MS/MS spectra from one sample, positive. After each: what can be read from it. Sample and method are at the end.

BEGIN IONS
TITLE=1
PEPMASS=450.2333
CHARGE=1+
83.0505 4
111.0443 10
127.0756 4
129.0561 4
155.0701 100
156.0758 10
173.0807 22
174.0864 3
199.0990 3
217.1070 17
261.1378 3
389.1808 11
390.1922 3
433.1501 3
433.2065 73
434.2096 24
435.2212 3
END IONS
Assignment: Likely 1,4,7,14,17,20-hexaoxacyclohexacosane-8,13,21,26-tetrone, O=C1CCCCC(=O)OCCOCCOC(=O)CCCCC(=O)OCCOCCO1 (C20H32O10, [M+NH4]+). Class: Carboxylic acids and derivatives. Estimated probability 0.74. RT = 36 s.
Assigned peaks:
- 433.2065 = C20H33O10+
- 389.1808 = C18H29O9+
- 217.1070 = C10H17O5+
- 127.0756 = C7H11O2+
- 111.0443 = C6H7O2+
Candidates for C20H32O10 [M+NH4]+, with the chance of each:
- 1,4,7,14,17,20-hexaoxacyclohexacosane-8,13,21,26-tetrone, O=C1CCCCC(=O)OCCOCCOC(=O)CCCCC(=O)OCCOCCO1, p=0.74
- something else, p=0.26

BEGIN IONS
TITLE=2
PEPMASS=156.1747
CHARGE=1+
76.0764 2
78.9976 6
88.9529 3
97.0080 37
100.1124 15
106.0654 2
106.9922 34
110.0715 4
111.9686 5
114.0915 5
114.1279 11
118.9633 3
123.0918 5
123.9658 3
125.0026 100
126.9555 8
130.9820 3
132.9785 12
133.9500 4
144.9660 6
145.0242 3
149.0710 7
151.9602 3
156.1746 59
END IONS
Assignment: The ion is C10H22N+. Much of the strong signal is not assigned to this ion. RT = 36 s

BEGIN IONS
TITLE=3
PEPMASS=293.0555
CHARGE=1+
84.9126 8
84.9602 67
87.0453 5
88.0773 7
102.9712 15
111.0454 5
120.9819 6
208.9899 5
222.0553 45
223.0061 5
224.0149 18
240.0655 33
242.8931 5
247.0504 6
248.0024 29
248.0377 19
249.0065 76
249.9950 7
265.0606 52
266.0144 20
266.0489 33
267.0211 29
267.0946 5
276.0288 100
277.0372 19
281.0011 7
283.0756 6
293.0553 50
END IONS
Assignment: Probably not a sample metabolite as such: iron adduct ion, FeC10H18N2O3Na+. Estimated probability 0.80. RT = 37 s

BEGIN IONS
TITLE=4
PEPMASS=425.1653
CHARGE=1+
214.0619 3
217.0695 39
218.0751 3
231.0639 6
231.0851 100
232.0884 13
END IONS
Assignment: Ranked ion formulas (unconfirmed): C22H25N4O3S+ (100% of fragment height). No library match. RT = 38 s

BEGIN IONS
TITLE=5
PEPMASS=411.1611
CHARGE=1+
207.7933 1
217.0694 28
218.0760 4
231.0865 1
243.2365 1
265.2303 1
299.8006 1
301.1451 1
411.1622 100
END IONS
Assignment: [M+Na]+ of C18H28O9; best candidate, uncertain: 1,4,7,14,17-pentaoxacyclotricosane-8,13,18,23-tetrone, O=C1CCCCC(=O)OCCOC(=O)CCCCC(=O)OCCOCCO1. This ion alone may not settle the call. Estimated probability 0.60. RT = 38 s.
Assigned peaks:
- 411.1622 = C18H28NaO9+ (precursor)
- 231.0865 = C10H15O6+
- 217.0694 = C7H14NaO6+

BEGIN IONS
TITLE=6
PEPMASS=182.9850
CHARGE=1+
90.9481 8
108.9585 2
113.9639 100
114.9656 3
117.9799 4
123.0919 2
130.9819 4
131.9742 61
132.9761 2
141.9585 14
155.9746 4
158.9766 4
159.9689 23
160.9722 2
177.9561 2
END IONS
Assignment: Reads as inorganic or metal-containing ion. Estimated probability 0.80. RT = 40 s

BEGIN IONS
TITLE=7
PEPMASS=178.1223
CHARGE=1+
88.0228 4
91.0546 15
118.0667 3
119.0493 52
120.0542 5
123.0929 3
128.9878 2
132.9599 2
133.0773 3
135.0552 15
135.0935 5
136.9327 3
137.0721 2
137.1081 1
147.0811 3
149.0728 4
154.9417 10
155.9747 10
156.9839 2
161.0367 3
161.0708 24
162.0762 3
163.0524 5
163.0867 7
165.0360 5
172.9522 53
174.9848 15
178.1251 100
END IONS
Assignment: Neutral losses: C3H9N to 119.0493. By mass alone: 123.0929 C7H11N2+, 118.0667 C8H8N+, 91.0546 C7H7+. Possible markers: 91.0546 (benzyl or tropylium). No formula scored well. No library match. RT = 41 s

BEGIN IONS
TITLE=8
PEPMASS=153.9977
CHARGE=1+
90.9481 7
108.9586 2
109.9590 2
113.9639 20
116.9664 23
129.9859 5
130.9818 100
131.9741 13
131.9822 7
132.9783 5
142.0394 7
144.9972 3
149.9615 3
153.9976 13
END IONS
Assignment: Reads as inorganic or metal-containing ion. Estimated probability 0.80. RT = 42 s

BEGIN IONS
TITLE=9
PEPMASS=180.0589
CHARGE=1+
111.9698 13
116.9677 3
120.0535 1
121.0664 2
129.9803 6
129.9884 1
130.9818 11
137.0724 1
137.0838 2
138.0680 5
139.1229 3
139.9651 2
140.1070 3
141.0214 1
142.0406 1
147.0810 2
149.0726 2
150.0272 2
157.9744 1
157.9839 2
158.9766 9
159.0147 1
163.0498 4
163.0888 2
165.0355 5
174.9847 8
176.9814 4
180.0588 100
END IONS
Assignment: No formula scored well. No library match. RT = 43 s

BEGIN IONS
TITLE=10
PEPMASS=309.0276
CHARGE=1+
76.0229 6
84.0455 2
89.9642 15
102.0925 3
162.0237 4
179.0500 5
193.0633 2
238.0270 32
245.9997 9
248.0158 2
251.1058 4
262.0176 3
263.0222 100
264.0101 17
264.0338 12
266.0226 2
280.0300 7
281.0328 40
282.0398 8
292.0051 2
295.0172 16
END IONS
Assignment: Neutral losses: CO to 281.0328, CH2O2 to 263.0222. Ranked ion formulas (unconfirmed): C11H9N4O5S+ (67% of fragment height). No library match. RT = 46 s

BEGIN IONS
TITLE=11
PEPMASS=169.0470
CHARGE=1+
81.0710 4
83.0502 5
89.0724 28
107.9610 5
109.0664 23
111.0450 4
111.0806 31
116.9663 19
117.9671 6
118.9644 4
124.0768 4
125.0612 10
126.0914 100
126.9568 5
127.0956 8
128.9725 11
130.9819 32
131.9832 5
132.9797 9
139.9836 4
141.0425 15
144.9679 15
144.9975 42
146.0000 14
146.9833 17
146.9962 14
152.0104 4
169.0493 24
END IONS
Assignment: By mass alone: 83.0502 C5H7O+. No formula scored well. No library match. RT = 47 s

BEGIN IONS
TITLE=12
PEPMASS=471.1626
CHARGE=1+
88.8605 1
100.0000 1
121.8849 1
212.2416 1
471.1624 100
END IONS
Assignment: The ion is C20H32KO10+. This ion alone may not settle the call. RT = 48 s

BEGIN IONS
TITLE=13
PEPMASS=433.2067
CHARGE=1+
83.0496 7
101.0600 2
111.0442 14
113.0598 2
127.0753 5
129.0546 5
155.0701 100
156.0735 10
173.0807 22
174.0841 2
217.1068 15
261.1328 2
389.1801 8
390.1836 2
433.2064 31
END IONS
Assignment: [M+H]+ of C20H32O10; best candidate, uncertain: 1,4,7,14,17,20-hexaoxacyclohexacosane-8,13,21,26-tetrone, O=C1CCCCC(=O)OCCOCCOC(=O)CCCCC(=O)OCCOCCO1. Class: Carboxylic acids and derivatives. Estimated probability 0.67. RT = 48 s.
Assigned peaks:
- 433.2064 = C20H33O10+ (precursor)
- 389.1801 = C18H29O9+
- 217.1068 = C10H17O5+
- 129.0546 = C6H9O3+
- 127.0753 = C7H11O2+
- 111.0442 = C6H7O2+
- 83.0496 = C5H7O+
Candidates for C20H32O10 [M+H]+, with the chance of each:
- 1,4,7,14,17,20-hexaoxacyclohexacosane-8,13,21,26-tetrone, O=C1CCCCC(=O)OCCOCCOC(=O)CCCCC(=O)OCCOCCO1, p=0.67
- something else, p=0.33

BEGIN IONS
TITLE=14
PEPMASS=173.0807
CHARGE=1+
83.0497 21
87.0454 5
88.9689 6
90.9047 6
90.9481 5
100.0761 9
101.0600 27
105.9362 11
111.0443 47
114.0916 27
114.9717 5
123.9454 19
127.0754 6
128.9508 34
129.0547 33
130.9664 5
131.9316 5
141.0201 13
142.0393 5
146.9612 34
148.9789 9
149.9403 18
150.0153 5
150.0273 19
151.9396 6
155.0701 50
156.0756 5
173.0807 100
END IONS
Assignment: Best ion formula, uncertain: C8H13O4+. May be an in-source fragment. RT = 48 s

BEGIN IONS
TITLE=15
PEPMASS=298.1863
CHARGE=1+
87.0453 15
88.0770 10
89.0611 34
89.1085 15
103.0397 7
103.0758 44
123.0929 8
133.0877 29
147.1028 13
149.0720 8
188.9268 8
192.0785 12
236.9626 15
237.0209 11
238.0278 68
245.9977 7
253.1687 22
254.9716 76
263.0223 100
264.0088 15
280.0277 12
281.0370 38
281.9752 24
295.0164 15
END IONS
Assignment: Best ion formula, uncertain: C12H28NO7+. Much of the strong signal is not assigned to this ion. RT = 50 s

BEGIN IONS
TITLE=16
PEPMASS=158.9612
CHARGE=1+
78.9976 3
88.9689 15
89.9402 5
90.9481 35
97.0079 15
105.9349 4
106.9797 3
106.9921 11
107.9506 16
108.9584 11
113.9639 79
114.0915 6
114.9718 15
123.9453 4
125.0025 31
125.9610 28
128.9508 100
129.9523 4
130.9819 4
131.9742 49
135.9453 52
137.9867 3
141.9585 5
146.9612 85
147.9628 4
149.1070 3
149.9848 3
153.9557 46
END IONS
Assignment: Reads as inorganic or metal-containing ion. Estimated probability 0.80. RT = 50 s

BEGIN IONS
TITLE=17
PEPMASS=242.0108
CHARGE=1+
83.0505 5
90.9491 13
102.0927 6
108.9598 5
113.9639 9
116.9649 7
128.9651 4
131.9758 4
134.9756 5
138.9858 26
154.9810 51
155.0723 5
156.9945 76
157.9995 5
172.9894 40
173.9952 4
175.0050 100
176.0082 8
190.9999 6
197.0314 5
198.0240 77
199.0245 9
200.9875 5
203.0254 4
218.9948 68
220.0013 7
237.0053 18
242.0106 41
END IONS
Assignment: Probably not a sample metabolite as such: iron adduct ion, FeC8H12NO4+. Estimated probability 0.91. RT = 50 s

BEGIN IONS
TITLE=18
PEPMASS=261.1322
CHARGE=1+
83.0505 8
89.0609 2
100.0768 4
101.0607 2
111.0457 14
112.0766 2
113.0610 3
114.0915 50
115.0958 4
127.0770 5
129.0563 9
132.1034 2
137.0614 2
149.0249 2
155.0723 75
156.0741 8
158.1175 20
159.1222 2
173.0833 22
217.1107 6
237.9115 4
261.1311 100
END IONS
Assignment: Best ion formula, uncertain: C10H22NaO6+. This ion alone may not settle the call. Much of the strong signal is not assigned to this ion. RT = 51 s

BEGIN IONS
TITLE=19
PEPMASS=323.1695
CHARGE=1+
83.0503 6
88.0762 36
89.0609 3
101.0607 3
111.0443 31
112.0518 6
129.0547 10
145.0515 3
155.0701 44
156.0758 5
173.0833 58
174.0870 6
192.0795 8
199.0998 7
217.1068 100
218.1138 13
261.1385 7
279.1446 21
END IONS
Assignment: Best ion formula, uncertain: C14H27O8+. Estimated probability 0.89. RT = 52 s.
Assigned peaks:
- 279.1446 = C12H23O7+
- 217.1068 = C10H17O5+
- 129.0547 = C6H9O3+
- 111.0443 = C6H7O2+
- 83.0503 = C5H7O+

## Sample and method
Organism or sample type: Homo sapiens
Acquired on: Q Exactive
Study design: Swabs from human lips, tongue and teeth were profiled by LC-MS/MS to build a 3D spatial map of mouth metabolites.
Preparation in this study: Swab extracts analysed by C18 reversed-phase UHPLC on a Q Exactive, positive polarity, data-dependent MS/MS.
Method: C18 RP-UHPLC, Q Exactive, positive mode
Material: mouth swab
Study: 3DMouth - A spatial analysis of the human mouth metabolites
Tags: Human, Swab, Mouth, Teeth
Repository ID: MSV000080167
